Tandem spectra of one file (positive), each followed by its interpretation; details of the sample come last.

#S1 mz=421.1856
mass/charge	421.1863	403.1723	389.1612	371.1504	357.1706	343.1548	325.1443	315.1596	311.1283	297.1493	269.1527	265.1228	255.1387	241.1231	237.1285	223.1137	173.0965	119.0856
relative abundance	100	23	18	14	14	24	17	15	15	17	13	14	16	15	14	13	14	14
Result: Ion C22H29O8+, likely [M+H]+ of C22H28O8; structure open. Retention time: 7.3 min.
Annotated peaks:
  421.1863 C22H29O8+ precursor
  389.1612 C21H25O7+
  371.1504 C21H23O6+
  357.1706 C21H25O5+
  343.1548 C20H23O5+
  325.1443 C20H21O4+
  315.1596 C19H23O4+
  311.1283 C19H19O4+
  297.1493 C19H21O3+
  255.1387 C17H19O2+
  241.1231 C16H17O2+
  237.1285 C17H17O+
  173.0965 C12H13O+
  119.0856 C9H11+

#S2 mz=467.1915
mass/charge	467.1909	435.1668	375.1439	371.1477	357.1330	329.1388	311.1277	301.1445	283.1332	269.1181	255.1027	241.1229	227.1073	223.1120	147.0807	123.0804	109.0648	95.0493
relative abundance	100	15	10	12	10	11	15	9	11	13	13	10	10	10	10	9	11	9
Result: Ion formula probably C23H31O10+. Retention time: 7.2 min.
Annotated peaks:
  467.1909 C23H31O10+ precursor
  435.1668 C22H27O9+
  375.1439 C20H23O7+
  357.1330 C20H21O6+
  329.1388 C19H21O5+
  301.1445 C18H21O4+
  283.1332 C18H19O3+
  269.1181 C17H17O3+
  255.1027 C16H15O3+
  241.1229 C16H17O2+
  227.1073 C15H15O2+
  223.1120 C16H15O+
  147.0807 C10H11O+
  123.0804 C8H11O+
  109.0648 C7H9O+
  95.0493 C6H7O+

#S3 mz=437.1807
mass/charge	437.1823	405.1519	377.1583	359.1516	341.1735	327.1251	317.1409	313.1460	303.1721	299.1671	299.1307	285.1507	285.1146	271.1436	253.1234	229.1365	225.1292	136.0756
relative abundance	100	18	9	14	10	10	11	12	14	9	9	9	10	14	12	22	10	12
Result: Composition C22H29O9+; not identified further. A better scan would help confirm this. Retention time: 7.3 min.

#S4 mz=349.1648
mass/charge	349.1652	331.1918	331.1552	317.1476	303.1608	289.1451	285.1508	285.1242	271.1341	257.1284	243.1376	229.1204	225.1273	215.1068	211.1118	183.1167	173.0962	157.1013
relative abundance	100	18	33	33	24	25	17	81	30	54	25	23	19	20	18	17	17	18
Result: Ion C19H25O6+, likely [M+H]+ of C19H24O6; structure open. Retention time: 7.0 min.
Annotated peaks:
  349.1652 C19H25O6+ precursor
  331.1552 C19H23O5+
  271.1341 C17H19O3+
  243.1376 C16H19O2+
  225.1273 C16H17O+
  215.1068 C14H15O2+
  211.1118 C15H15O+
  183.1167 C14H15+
  173.0962 C12H13O+
  157.1013 C12H13+

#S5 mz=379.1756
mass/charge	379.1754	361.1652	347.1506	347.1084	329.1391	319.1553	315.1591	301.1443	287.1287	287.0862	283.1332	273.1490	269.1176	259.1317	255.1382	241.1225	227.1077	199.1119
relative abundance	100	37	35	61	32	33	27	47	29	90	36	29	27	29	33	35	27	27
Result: Ion C20H27O7+, likely [M+H]+ of C20H26O7; structure open. A better scan would help confirm this. Retention time: 7.1 min.
Annotated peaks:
  379.1754 C20H27O7+ precursor
  361.1652 C20H25O6+
  347.1506 C19H23O6+
  329.1391 C19H21O5+
  319.1553 C18H23O5+
  315.1591 C19H23O4+
  301.1443 C18H21O4+
  287.1287 C17H19O4+
  283.1332 C18H19O3+
  273.1490 C17H21O3+
  269.1176 C17H17O3+
  255.1382 C17H19O2+
  241.1225 C16H17O2+
  227.1077 C15H15O2+
  199.1119 C14H15O+

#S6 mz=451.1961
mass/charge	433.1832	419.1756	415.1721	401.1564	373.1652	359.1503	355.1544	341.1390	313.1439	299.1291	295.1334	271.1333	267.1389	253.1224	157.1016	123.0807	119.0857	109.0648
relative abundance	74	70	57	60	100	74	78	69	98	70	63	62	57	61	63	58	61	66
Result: Ion C23H31O9+, likely [M+H]+ of C23H30O9; structure open. Retention time: 7.2 min.
Annotated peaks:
  373.1652 C21H25O6+
  359.1503 C20H23O6+
  355.1544 C21H23O5+
  341.1390 C20H21O5+
  313.1439 C19H21O4+
  299.1291 C18H19O4+
  271.1333 C17H19O3+
  267.1389 C18H19O2+
  253.1224 C17H17O2+
  157.1016 C12H13+
  123.0807 C8H11O+
  119.0857 C9H11+
  109.0648 C7H9O+

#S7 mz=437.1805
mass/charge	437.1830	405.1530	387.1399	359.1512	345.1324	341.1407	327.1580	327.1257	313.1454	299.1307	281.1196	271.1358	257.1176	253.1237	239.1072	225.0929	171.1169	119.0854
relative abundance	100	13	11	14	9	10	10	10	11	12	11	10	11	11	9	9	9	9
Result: Ion C22H29O9+, likely [M+H]+ of C22H28O9; structure open. Retention time: 7.2 min.

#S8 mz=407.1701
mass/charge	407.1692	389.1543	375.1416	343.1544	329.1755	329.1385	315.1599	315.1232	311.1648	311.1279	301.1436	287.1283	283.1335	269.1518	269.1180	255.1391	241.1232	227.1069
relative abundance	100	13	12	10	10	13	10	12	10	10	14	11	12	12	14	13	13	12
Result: Ion C21H27O8+, likely [M+H]+ of C21H26O8; structure open. Retention time: 7.3 min.
Annotated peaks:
  407.1692 C21H27O8+ precursor
  343.1544 C20H23O5+
  329.1755 C20H25O4+
  329.1385 C19H21O5+
  315.1599 C19H23O4+
  315.1232 C18H19O5+
  311.1648 C20H23O3+
  311.1279 C19H19O4+
  301.1436 C18H21O4+
  287.1283 C17H19O4+
  283.1335 C18H19O3+
  269.1180 C17H17O3+
  255.1391 C17H19O2+
  241.1232 C16H17O2+
  227.1069 C15H15O2+

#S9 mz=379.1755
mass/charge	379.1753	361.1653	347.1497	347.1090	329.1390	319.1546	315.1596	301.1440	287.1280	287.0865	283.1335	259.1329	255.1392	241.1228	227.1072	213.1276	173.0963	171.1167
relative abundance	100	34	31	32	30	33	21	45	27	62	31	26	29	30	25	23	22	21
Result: Ion C20H27O7+, likely [M+H]+ of C20H26O7; structure open. Retention time: 7.2 min.
Annotated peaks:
  379.1753 C20H27O7+ precursor
  361.1653 C20H25O6+
  347.1497 C19H23O6+
  329.1390 C19H21O5+
  319.1546 C18H23O5+
  315.1596 C19H23O4+
  301.1440 C18H21O4+
  287.1280 C17H19O4+
  283.1335 C18H19O3+
  259.1329 C16H19O3+
  255.1392 C17H19O2+
  241.1228 C16H17O2+
  227.1072 C15H15O2+
  213.1276 C15H17O+
  173.0963 C12H13O+
  171.1167 C13H15+

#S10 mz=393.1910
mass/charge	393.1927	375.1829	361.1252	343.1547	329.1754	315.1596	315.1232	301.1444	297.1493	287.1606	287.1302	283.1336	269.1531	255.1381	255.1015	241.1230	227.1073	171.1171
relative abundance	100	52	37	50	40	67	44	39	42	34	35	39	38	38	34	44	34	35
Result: Ion C21H29O7+, likely [M+H]+ of C21H28O7; structure open. Retention time: 7.3 min.
Annotated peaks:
  393.1927 C21H29O7+ precursor
  343.1547 C20H23O5+
  329.1754 C20H25O4+
  315.1596 C19H23O4+
  315.1232 C18H19O5+
  301.1444 C18H21O4+
  297.1493 C19H21O3+
  283.1336 C18H19O3+
  269.1531 C18H21O2+
  255.1381 C17H19O2+
  241.1230 C16H17O2+
  227.1073 C15H15O2+
  171.1171 C13H15+

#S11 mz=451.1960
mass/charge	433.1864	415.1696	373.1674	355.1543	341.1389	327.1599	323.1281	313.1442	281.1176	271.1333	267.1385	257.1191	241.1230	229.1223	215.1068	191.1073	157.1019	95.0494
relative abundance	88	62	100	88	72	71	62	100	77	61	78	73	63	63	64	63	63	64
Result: Ion formula probably C23H31O9+. Retention time: 7.1 min.
Annotated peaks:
  433.1864 C23H29O8+
  355.1543 C21H23O5+
  341.1389 C20H21O5+
  327.1599 C20H23O4+
  323.1281 C20H19O4+
  313.1442 C19H21O4+
  271.1333 C17H19O3+
  267.1385 C18H19O2+
  241.1230 C16H17O2+
  229.1223 C15H17O2+
  215.1068 C14H15O2+
  191.1073 C12H15O2+
  157.1019 C12H13+
  95.0494 C6H7O+

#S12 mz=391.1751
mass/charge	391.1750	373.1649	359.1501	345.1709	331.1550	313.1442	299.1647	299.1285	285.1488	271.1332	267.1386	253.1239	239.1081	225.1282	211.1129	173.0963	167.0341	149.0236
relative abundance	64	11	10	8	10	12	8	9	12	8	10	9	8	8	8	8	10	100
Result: Ion C21H27O7+, likely [M+H]+ of C21H26O7; structure open. Retention time: 7.3 min.
Annotated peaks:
  391.1750 C21H27O7+ precursor
  373.1649 C21H25O6+
  359.1501 C20H23O6+
  345.1709 C20H25O5+
  331.1550 C19H23O5+
  313.1442 C19H21O4+
  299.1647 C19H23O3+
  299.1285 C18H19O4+
  285.1488 C18H21O3+
  271.1332 C17H19O3+
  267.1386 C18H19O2+
  225.1282 C16H17O+
  211.1129 C15H15O+
  173.0963 C12H13O+
  167.0341 C8H7O4+
  149.0236 C8H5O3+

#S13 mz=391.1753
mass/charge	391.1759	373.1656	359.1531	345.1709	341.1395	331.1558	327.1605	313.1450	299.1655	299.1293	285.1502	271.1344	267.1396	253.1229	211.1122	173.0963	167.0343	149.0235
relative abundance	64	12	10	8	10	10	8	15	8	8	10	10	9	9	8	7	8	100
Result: Ion C21H27O7+, likely [M+H]+ of C21H26O7; structure open. Retention time: 7.2 min.
Annotated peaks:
  391.1759 C21H27O7+ precursor
  373.1656 C21H25O6+
  345.1709 C20H25O5+
  341.1395 C20H21O5+
  331.1558 C19H23O5+
  327.1605 C20H23O4+
  313.1450 C19H21O4+
  299.1655 C19H23O3+
  299.1293 C18H19O4+
  253.1229 C17H17O2+
  211.1122 C15H15O+
  173.0963 C12H13O+
  167.0343 C8H7O4+
  149.0235 C8H5O3+

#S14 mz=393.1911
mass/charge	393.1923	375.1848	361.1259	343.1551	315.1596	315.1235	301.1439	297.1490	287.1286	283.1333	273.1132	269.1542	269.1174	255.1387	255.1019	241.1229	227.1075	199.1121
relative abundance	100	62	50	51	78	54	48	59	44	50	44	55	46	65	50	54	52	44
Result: Ion C21H29O7+, likely [M+H]+ of C21H28O7; structure open. Retention time: 7.0 min.
Annotated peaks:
  393.1923 C21H29O7+ precursor
  343.1551 C20H23O5+
  315.1596 C19H23O4+
  315.1235 C18H19O5+
  301.1439 C18H21O4+
  297.1490 C19H21O3+
  287.1286 C17H19O4+
  283.1333 C18H19O3+
  273.1132 C16H17O4+
  269.1542 C18H21O2+
  255.1387 C17H19O2+
  241.1229 C16H17O2+
  227.1075 C15H15O2+
  199.1121 C14H15O+

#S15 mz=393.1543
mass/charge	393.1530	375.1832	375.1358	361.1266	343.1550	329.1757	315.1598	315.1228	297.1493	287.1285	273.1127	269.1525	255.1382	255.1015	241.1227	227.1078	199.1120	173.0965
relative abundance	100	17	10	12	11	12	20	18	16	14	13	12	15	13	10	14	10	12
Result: Ion C20H25O8+, likely [M+H]+ of C20H24O8; structure open. Retention time: 7.0 min.
Annotated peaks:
  393.1530 C20H25O8+ precursor
  315.1598 C19H23O4+
  315.1228 C18H19O5+
  297.1493 C19H21O3+
  287.1285 C17H19O4+
  273.1127 C16H17O4+
  255.1382 C17H19O2+
  255.1015 C16H15O3+
  241.1227 C16H17O2+
  227.1078 C15H15O2+
  199.1120 C14H15O+
  173.0965 C12H13O+

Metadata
Source given for the study: environmental samples
MS platform: Q Exactive
Sample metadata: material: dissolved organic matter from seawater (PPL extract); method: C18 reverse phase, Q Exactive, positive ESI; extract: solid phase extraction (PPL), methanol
Project: Lab ETNP 2017 and 2018
Repository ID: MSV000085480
